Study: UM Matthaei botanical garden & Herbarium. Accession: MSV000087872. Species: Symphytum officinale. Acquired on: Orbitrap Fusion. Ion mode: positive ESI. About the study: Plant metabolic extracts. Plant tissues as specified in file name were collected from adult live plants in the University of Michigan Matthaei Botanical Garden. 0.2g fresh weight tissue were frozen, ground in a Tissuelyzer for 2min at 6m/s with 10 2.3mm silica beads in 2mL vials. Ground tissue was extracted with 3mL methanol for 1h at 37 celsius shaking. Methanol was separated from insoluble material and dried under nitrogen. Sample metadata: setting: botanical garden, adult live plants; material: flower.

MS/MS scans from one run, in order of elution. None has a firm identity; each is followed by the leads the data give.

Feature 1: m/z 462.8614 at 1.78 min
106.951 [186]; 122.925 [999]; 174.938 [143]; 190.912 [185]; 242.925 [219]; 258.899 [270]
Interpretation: Reads as inorganic or metal-containing ion. (p = 0.80)

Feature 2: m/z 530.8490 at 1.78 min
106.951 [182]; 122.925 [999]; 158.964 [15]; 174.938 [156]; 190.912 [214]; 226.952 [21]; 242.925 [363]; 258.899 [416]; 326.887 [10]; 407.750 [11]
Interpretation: Reads as inorganic or metal-containing ion. (p = 0.80)

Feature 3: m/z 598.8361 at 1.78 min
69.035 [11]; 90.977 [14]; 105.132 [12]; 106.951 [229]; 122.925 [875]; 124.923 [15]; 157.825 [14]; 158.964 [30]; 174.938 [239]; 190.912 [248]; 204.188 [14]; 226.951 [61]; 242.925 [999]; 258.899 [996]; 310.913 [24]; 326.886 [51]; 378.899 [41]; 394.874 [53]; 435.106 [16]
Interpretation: Reads as inorganic or metal-containing ion. (p = 0.80)

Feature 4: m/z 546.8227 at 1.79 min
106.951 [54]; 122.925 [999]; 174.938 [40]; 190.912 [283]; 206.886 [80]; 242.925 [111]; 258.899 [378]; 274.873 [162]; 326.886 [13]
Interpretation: Reads as inorganic or metal-containing ion. (p = 0.80)

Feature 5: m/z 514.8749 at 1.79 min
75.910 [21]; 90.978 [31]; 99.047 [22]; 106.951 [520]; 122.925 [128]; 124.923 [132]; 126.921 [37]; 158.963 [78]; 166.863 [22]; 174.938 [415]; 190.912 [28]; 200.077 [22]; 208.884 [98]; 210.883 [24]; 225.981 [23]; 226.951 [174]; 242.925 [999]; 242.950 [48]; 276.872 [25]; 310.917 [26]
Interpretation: Reads as inorganic or metal-containing ion. (p = 0.80)

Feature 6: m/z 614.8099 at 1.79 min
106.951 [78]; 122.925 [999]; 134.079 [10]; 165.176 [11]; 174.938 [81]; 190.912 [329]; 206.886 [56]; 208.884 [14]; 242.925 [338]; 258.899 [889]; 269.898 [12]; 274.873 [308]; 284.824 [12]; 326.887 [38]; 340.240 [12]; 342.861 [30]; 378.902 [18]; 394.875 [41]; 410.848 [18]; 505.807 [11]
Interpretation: Reads as inorganic or metal-containing ion. (p = 0.80)

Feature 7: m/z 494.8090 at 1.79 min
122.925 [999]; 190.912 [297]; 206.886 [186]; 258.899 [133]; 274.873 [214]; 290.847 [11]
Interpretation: Reads as inorganic or metal-containing ion. (p = 0.80)

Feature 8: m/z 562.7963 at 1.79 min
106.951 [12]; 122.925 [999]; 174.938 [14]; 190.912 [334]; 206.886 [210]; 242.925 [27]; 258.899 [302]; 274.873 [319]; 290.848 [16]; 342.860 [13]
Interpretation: Reads as inorganic or metal-containing ion. (p = 0.80)

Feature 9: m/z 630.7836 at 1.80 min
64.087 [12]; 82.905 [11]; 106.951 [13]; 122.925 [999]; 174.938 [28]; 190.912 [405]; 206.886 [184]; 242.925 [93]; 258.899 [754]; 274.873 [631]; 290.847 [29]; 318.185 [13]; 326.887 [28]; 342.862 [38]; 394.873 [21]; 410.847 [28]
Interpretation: Reads as inorganic or metal-containing ion. (p = 0.80)

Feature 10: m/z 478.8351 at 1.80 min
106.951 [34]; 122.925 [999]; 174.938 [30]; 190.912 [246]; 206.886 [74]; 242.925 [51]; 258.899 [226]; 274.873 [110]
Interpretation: Reads as inorganic or metal-containing ion. (p = 0.80)

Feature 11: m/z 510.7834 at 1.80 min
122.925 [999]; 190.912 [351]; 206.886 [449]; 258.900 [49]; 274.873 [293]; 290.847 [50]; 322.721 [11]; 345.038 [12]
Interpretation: Reads as inorganic or metal-containing ion. (p = 0.80)

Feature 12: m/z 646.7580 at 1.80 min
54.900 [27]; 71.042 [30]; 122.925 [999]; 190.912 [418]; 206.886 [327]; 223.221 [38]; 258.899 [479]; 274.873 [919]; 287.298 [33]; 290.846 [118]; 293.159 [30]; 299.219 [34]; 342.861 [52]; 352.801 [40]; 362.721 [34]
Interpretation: Reads as inorganic or metal-containing ion. (p = 0.80)

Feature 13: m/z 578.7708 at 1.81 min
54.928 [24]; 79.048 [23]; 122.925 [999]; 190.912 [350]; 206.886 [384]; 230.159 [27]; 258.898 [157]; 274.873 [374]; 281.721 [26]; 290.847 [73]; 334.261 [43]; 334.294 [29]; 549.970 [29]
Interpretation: Reads as inorganic or metal-containing ion. (p = 0.80)

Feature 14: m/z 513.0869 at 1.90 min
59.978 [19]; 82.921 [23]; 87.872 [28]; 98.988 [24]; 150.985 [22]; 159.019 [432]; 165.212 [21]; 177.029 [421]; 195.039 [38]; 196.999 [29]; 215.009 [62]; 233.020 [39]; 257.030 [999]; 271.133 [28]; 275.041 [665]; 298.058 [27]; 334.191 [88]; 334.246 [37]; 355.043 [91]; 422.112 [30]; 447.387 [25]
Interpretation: Candidate ion formulas, none certain: C15H22N4O14P+ (77% of fragment height).

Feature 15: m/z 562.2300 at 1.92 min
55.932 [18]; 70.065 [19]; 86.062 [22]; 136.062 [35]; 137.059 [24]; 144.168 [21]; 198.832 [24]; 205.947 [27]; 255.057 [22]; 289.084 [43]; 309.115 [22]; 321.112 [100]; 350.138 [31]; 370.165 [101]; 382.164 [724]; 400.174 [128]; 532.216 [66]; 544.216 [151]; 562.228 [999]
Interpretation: Ion C28H36NO11+, likely [M+H]+ of C28H35NO11; structure open. (p = 0.89).
Peaks:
- m/z 562.228 precursor
- m/z 544.216 C28H34NO10+ loss of H2O
- m/z 532.216 C27H34NO10+ loss of CH2O
- m/z 400.174 C22H26NO6+ loss of C6H10O5
- m/z 382.164 C22H24NO5+ loss of C6H12O6
- m/z 370.165 C21H24NO5+ loss of C7H12O6
- m/z 350.138 C21H20NO4+
- m/z 321.112 C20H17O4+

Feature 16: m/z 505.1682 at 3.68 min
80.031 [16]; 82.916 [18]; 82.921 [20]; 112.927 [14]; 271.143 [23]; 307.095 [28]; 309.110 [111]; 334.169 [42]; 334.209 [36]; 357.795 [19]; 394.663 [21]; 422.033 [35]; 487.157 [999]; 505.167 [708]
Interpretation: Ion formula probably C23H30NaO11+. A better scan would help confirm this. (p = 0.81).
Peaks:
- m/z 505.167 precursor
- m/z 487.157 C23H28NaO10+ loss of H2O
- m/z 309.110 C17H18NaO4+ loss of C6H12O7
